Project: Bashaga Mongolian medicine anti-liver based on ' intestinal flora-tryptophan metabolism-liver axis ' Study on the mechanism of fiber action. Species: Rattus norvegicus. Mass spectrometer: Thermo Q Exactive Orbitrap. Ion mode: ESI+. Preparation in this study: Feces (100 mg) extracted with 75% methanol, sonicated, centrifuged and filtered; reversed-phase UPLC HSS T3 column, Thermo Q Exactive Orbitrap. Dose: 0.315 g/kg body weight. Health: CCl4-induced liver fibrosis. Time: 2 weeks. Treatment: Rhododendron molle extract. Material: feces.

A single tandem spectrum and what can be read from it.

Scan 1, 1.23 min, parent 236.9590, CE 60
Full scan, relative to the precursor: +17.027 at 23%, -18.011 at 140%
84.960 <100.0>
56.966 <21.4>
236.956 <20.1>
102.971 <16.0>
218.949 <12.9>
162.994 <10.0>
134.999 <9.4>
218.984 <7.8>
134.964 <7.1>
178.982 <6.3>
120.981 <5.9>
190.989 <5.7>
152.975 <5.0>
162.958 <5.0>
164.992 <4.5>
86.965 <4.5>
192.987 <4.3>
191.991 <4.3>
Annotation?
Reads as inorganic or metal-containing ion.
